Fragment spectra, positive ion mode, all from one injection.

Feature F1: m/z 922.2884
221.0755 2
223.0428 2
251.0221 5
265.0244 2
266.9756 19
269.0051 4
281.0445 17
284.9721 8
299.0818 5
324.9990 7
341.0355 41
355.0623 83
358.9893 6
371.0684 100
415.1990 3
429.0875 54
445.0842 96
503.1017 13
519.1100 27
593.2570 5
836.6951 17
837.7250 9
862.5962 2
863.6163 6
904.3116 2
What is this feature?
Likely siloxane background ion. A better scan would help confirm this. (p = 0.93). It comes off at 22.2 min.

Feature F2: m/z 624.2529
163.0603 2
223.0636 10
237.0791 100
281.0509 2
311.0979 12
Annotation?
Formula candidates: C32H38N3O10+, score 0.10. It comes off at 17.9 min.

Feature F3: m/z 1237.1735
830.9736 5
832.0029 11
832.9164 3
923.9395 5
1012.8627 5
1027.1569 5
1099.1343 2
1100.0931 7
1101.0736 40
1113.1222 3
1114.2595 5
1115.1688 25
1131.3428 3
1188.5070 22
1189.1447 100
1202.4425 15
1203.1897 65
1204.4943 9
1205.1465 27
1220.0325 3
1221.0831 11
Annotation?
Neutral losses: CH4O to 1205.1465, H2S to 1203.1897. It comes off at 22.0 min.

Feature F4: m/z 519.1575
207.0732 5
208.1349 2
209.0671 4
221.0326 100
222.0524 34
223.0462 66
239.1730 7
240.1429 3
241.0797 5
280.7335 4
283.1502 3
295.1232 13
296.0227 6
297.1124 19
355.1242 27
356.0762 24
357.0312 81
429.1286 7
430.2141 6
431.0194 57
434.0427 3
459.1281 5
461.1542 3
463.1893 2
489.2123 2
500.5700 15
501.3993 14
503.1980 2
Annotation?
Likely siloxane background ion. A better scan would help confirm this. (p = 0.93). It comes off at 15.5 min.

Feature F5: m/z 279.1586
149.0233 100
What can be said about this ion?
Likely formula C16H22O4 ([M+H]+, ion C16H23O4+). Likely class: Benzene and substituted derivatives. (p = 0.77). It comes off at 13.2 min.
Peak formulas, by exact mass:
- 149.0233 C8H5O3+
Ranked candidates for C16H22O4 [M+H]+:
- Dibutyl phthalate, CCCCOC(=O)c1ccccc1C(=O)OCCCC (27%)
- Diisobutyl phthalate, CC(C)COC(=O)c1ccccc1C(=O)OCC(C)C (7%)
- Octyl hydrogen phthalate, CCCCCCCCOC(=O)c1ccccc1C(=O)O (5%)
- not listed (61%)

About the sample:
Species: Homo sapiens
Extract: modified Folch chloroform/methanol
Material: plasma
Method: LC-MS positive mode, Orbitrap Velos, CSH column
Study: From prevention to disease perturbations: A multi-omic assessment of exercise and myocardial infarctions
